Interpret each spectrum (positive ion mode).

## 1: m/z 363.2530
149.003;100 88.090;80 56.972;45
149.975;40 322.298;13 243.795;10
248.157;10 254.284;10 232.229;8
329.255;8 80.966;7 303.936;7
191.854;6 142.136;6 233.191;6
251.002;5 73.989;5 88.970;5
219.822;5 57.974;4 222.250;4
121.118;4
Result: Tentative composition C22H35O4+. Much of the strong signal is not assigned to this ion. Observed at 55.9 min.

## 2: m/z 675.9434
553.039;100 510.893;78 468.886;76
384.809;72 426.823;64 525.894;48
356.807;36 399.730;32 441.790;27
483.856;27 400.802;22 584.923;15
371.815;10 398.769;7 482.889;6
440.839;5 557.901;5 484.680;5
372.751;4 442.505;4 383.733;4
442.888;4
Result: Reads as inorganic or metal-containing ion. (p = 0.65). Observed at 55.9 min.

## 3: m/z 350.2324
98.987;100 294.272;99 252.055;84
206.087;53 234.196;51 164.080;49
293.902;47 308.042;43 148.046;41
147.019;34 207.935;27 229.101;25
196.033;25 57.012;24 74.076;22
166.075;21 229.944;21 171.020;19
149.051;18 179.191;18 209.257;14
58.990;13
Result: Tentative composition C20H32NO4+. Much of the strong signal is not assigned to this ion. Observed at 55.9 min.

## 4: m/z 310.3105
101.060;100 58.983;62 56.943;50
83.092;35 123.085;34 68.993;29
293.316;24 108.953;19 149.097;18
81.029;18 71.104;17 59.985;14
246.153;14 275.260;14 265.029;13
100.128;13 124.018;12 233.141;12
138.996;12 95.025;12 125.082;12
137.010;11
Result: Tentative composition C20H40NO+. Much of the strong signal is not assigned to this ion. Observed at 55.9 min.

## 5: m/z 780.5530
184.109;100[C6H19NO3P+] 597.479;90 721.606;53
146.918;37 575.396;12 575.738;12
95.108;5 109.136;4 81.033;4
123.049;3 83.095;3 762.605;2
509.541;2 342.269;2 524.424;2
568.838;2 273.174;2 745.786;2
239.070;2 338.150;2 104.123;2
709.495;2
Result: Tentatively the lipid PC 36:5 (C44H79NO8P, [M]+). (p = 0.57). Observed at 55.9 min.

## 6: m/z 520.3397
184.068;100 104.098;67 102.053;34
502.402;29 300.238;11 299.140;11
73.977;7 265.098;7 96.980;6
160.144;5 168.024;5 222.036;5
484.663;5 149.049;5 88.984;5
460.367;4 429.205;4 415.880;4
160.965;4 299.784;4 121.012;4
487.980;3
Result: Tentative composition C26H51NO7P+. Much of the strong signal is not assigned to this ion. Observed at 56.0 min.

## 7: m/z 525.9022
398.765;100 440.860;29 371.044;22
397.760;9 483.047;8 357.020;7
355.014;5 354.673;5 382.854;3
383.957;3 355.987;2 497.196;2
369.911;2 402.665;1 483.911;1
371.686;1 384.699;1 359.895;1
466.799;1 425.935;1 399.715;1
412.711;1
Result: Reads as inorganic or metal-containing ion. (p = 0.65). Observed at 56.0 min.

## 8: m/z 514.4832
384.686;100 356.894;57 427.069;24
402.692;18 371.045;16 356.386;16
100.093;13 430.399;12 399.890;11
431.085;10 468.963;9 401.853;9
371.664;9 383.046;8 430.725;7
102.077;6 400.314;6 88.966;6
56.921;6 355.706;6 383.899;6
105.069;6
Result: Tentative composition C31H64NO4+. This scan alone may not settle the call. Much of the strong signal is not assigned to this ion. Observed at 55.9 min.

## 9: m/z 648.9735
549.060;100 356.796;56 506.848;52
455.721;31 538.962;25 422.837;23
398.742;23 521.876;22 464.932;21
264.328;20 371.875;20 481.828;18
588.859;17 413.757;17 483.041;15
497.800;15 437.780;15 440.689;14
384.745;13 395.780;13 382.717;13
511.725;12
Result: Reads as inorganic or metal-containing ion. (p = 0.65). Observed at 55.9 min.

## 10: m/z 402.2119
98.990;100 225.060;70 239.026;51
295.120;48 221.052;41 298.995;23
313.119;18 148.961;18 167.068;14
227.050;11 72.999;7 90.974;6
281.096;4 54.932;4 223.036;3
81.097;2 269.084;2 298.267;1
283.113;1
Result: Tentative composition C19H32NO8+. This scan alone may not settle the call. Much of the strong signal is not assigned to this ion. Observed at 55.9 min.

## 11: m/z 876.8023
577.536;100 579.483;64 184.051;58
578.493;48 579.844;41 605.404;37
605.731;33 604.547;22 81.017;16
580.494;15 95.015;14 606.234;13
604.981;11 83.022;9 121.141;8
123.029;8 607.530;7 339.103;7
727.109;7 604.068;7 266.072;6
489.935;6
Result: Tentative composition C55H106NO6+. Observed at 55.9 min.

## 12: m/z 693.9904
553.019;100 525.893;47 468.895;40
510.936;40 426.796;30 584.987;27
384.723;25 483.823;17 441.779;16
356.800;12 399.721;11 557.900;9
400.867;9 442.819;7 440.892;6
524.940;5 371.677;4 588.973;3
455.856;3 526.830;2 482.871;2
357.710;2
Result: Reads as inorganic or metal-containing ion. (p = 0.65). Observed at 55.9 min.

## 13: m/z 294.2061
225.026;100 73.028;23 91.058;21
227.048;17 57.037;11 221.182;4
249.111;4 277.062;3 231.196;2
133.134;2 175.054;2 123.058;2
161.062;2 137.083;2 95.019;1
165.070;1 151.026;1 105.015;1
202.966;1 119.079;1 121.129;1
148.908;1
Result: Tentative composition C17H28NO3+. Much of the strong signal is not assigned to this ion. Observed at 56.0 min.

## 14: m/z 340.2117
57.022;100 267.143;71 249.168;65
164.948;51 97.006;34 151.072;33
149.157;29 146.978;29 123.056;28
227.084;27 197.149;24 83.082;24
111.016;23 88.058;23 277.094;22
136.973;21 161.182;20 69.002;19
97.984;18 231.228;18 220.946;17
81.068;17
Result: Tentative composition C18H30NO5+. Observed at 55.9 min.

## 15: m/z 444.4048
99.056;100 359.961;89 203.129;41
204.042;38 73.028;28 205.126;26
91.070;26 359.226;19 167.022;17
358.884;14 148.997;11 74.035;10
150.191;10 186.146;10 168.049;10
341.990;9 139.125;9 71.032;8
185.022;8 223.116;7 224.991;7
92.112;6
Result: Tentative composition C26H54NO4+. Much of the strong signal is not assigned to this ion. Observed at 55.9 min.

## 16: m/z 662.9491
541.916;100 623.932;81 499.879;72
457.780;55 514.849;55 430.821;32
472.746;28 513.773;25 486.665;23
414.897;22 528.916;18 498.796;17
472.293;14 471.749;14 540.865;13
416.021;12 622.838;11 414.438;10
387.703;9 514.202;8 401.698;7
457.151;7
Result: Reads as inorganic or metal-containing ion. (p = 0.65). Observed at 55.9 min.

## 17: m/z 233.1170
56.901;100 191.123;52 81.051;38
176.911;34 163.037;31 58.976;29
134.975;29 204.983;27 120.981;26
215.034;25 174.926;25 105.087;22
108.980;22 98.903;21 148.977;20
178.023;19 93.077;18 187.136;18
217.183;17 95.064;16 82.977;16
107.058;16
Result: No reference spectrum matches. Formula: undetermined. Observed at 55.9 min.

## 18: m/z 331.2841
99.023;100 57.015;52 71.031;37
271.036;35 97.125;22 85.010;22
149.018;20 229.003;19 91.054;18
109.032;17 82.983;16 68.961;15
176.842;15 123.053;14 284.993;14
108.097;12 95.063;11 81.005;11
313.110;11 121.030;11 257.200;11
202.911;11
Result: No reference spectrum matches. Formula: undetermined. Observed at 56.0 min.

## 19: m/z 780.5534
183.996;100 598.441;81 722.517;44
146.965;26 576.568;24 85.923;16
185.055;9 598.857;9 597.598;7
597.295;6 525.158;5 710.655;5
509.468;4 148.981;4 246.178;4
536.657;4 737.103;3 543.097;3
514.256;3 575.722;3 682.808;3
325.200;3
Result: Tentative composition C44H79NO8P+. Observed at 55.9 min.

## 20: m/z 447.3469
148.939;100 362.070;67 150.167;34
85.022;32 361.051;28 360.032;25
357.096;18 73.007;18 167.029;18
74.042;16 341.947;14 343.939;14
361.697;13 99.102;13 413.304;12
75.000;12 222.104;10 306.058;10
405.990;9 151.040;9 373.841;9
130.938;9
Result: Tentative composition C28H47O4+. Much of the strong signal is not assigned to this ion. Observed at 55.9 min.

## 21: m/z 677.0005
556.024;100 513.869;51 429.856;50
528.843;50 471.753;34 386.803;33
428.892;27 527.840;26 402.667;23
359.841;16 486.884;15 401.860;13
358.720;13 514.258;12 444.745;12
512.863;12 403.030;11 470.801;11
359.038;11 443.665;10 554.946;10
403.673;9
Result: Reads as inorganic or metal-containing ion. (p = 0.65). Observed at 55.9 min.

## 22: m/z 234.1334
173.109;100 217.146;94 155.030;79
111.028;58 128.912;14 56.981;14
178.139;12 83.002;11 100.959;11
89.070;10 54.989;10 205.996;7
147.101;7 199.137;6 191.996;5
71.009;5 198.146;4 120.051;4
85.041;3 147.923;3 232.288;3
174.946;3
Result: Tentative composition C10H20NO5+. This scan alone may not settle the call. Much of the strong signal is not assigned to this ion. Observed at 55.9 min.

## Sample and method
Organism or sample type: Homo sapiens
Instrument: Orbitrap Eclipse
Preparation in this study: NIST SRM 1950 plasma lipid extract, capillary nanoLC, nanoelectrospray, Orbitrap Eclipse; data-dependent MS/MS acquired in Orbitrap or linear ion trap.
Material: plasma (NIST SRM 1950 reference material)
Method: MS/MS in quadrupole linear ion trap
Study: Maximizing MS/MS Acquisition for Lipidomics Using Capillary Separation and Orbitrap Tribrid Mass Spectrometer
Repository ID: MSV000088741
